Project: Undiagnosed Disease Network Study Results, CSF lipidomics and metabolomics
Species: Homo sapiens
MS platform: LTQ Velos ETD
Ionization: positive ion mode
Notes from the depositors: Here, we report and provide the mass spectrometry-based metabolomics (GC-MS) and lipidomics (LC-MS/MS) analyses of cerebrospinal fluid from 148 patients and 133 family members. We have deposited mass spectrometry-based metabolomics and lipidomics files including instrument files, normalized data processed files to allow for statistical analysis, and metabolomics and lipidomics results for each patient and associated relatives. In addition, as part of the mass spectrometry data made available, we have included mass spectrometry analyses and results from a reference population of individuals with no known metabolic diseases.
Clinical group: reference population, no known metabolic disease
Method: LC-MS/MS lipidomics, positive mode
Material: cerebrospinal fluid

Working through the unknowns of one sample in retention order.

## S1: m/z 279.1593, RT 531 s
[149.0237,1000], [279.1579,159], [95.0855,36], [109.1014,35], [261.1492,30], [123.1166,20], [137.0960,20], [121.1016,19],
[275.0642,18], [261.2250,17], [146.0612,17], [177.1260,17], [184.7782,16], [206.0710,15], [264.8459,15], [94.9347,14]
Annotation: Tentatively Dibutyl phthalate, CCCCOC(=O)c1ccccc1C(=O)OCCCC or a related isomer (C16H22O4, [M+H]+). Class: Benzene and substituted derivatives.
Possible structures for C16H22O4 [M+H]+ (probability): Dibutyl phthalate, CCCCOC(=O)c1ccccc1C(=O)OCCCC, p=0.51; Diisobutyl phthalate, CC(C)COC(=O)c1ccccc1C(=O)OCC(C)C, p=0.07; MEHP, CCCCC(CC)COC(=O)c1ccccc1C(=O)O, p=0.05; something else, p=0.37
Peak assignments: m/z 279.1579 C16H23O4+ (precursor); m/z 149.0237 C8H5O3+

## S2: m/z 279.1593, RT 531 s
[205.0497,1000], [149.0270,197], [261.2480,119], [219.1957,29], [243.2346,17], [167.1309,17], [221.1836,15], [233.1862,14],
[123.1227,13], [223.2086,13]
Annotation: Composition C16H23O4+; not identified further. A better scan would help confirm this. Some main peaks are unassigned, so the spectrum may be mixed.

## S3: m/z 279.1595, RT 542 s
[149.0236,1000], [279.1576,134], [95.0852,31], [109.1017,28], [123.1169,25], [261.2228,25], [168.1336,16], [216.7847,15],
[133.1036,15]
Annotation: Tentatively Dibutyl phthalate, CCCCOC(=O)c1ccccc1C(=O)OCCCC or a related isomer (C16H22O4, [M+H]+). Class: Benzene and substituted derivatives.
Possible structures for C16H22O4 [M+H]+ (probability): Dibutyl phthalate, CCCCOC(=O)c1ccccc1C(=O)OCCCC, p=0.52; Diisobutyl phthalate, CC(C)COC(=O)c1ccccc1C(=O)OCC(C)C, p=0.07; MEHP, CCCCC(CC)COC(=O)c1ccccc1C(=O)O, p=0.05; something else, p=0.36
Peak assignments: m/z 279.1576 C16H23O4+ (precursor); m/z 149.0236 C8H5O3+

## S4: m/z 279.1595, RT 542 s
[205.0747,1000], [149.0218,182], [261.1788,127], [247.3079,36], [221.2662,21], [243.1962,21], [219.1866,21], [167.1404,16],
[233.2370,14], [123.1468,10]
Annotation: Composition C16H23O4+; not identified further. A better scan would help confirm this. Some main peaks are unassigned, so the spectrum may be mixed.

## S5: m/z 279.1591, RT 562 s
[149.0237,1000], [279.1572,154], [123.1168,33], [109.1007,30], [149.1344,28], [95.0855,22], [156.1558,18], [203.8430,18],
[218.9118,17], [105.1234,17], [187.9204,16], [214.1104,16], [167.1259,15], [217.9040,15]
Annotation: Tentatively Dibutyl phthalate, CCCCOC(=O)c1ccccc1C(=O)OCCCC or a related isomer (C16H22O4, [M+H]+). Class: Benzene and substituted derivatives.
Possible structures for C16H22O4 [M+H]+ (probability): Dibutyl phthalate, CCCCOC(=O)c1ccccc1C(=O)OCCCC, p=0.51; Diisobutyl phthalate, CC(C)COC(=O)c1ccccc1C(=O)OCC(C)C, p=0.07; MEHP, CCCCC(CC)COC(=O)c1ccccc1C(=O)O, p=0.05; something else, p=0.37
Peak assignments: m/z 279.1572 C16H23O4+ (precursor); m/z 149.0237 C8H5O3+

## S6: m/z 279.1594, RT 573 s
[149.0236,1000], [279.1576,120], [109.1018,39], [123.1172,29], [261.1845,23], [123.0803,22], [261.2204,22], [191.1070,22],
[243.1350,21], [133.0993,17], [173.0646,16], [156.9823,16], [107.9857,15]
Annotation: Tentatively Dibutyl phthalate, CCCCOC(=O)c1ccccc1C(=O)OCCCC or a related isomer (C16H22O4, [M+H]+). Class: Benzene and substituted derivatives.
Possible structures for C16H22O4 [M+H]+ (probability): Dibutyl phthalate, CCCCOC(=O)c1ccccc1C(=O)OCCCC, p=0.51; Diisobutyl phthalate, CC(C)COC(=O)c1ccccc1C(=O)OCC(C)C, p=0.07; MEHP, CCCCC(CC)COC(=O)c1ccccc1C(=O)O, p=0.05; something else, p=0.37
Peak assignments: m/z 279.1576 C16H23O4+ (precursor); m/z 149.0236 C8H5O3+

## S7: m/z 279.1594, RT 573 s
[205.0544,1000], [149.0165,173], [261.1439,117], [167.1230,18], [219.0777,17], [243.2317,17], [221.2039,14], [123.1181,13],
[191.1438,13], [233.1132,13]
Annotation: Composition C16H23O4+; not identified further. A better scan would help confirm this. Some main peaks are unassigned, so the spectrum may be mixed.

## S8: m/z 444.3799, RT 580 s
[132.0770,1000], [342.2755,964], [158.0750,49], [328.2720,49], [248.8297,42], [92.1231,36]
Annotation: Best ion formula, uncertain: C24H50N3O4+. A better scan would help confirm this.
Peak assignments: m/z 342.2755 C18H36N3O3+; m/z 132.0770 C4H10N3O2+

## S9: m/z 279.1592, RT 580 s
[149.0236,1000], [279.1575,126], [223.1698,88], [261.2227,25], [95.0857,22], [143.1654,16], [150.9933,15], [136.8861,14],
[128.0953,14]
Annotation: Tentatively Dibutyl phthalate, CCCCOC(=O)c1ccccc1C(=O)OCCCC or a related isomer (C16H22O4, [M+H]+). Class: Benzene and substituted derivatives.
Possible structures for C16H22O4 [M+H]+ (probability): Dibutyl phthalate, CCCCOC(=O)c1ccccc1C(=O)OCCCC, p=0.51; Diisobutyl phthalate, CC(C)COC(=O)c1ccccc1C(=O)OCC(C)C, p=0.07; MEHP, CCCCC(CC)COC(=O)c1ccccc1C(=O)O, p=0.05; something else, p=0.37
Peak assignments: m/z 279.1575 C16H23O4+ (precursor); m/z 223.1698 C14H23O2+; m/z 149.0236 C8H5O3+

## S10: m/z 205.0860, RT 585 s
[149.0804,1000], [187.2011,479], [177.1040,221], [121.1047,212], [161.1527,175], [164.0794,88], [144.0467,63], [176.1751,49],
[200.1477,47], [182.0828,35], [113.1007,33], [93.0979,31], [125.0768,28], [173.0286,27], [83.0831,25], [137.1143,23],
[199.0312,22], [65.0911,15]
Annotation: Best ion formula, uncertain: C12H13O3+. A better scan would help confirm this. Some main peaks are unassigned, so the spectrum may be mixed.

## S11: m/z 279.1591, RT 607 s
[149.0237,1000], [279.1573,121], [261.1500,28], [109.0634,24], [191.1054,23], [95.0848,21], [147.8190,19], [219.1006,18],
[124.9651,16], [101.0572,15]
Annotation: Ion C16H23O4+, likely [M+H]+ of C16H22O4; structure open. Class: Benzene and substituted derivatives.
Possible structures for C16H22O4 [M+H]+ (probability): Dibutyl phthalate, CCCCOC(=O)c1ccccc1C(=O)OCCCC, p=0.30; Diisobutyl phthalate, CC(C)COC(=O)c1ccccc1C(=O)OCC(C)C, p=0.17; something else, p=0.53
Peak assignments: m/z 279.1573 C16H23O4+ (precursor); m/z 149.0237 C8H5O3+

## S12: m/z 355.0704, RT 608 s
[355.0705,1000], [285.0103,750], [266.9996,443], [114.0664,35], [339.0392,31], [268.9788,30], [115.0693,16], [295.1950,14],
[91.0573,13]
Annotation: Reads as siloxane background ion.

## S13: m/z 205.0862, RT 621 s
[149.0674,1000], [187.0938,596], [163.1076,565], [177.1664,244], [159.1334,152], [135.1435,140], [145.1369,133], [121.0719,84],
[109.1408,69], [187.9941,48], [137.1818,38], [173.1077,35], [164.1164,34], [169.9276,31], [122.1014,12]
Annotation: Best ion formula, uncertain: C12H13O3+. A better scan would help confirm this. Some main peaks are unassigned, so the spectrum may be mixed.

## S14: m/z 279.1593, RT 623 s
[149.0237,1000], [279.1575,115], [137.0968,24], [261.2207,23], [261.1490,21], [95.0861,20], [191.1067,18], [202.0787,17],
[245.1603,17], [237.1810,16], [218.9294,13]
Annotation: Tentatively Dibutyl phthalate, CCCCOC(=O)c1ccccc1C(=O)OCCCC or a related isomer (C16H22O4, [M+H]+). Class: Benzene and substituted derivatives.
Possible structures for C16H22O4 [M+H]+ (probability): Dibutyl phthalate, CCCCOC(=O)c1ccccc1C(=O)OCCCC, p=0.51; Diisobutyl phthalate, CC(C)COC(=O)c1ccccc1C(=O)OCC(C)C, p=0.07; MEHP, CCCCC(CC)COC(=O)c1ccccc1C(=O)O, p=0.05; something else, p=0.37
Peak assignments: m/z 279.1575 C16H23O4+ (precursor); m/z 149.0237 C8H5O3+

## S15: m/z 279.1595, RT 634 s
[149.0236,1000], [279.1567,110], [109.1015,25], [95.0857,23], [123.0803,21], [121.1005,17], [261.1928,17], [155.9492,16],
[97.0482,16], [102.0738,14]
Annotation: Tentatively Dibutyl phthalate, CCCCOC(=O)c1ccccc1C(=O)OCCCC or a related isomer (C16H22O4, [M+H]+). Class: Benzene and substituted derivatives.
Possible structures for C16H22O4 [M+H]+ (probability): Dibutyl phthalate, CCCCOC(=O)c1ccccc1C(=O)OCCCC, p=0.52; Diisobutyl phthalate, CC(C)COC(=O)c1ccccc1C(=O)OCC(C)C, p=0.07; MEHP, CCCCC(CC)COC(=O)c1ccccc1C(=O)O, p=0.05; something else, p=0.36
Peak assignments: m/z 279.1567 C16H23O4+ (precursor); m/z 149.0236 C8H5O3+

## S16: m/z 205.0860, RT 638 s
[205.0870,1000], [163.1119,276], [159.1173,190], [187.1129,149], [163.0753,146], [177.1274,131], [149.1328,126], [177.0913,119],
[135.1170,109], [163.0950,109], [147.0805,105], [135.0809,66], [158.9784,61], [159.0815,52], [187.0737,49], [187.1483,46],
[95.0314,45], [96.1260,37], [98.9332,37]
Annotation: Best ion formula, uncertain: C12H13O3+. A better scan would help confirm this.
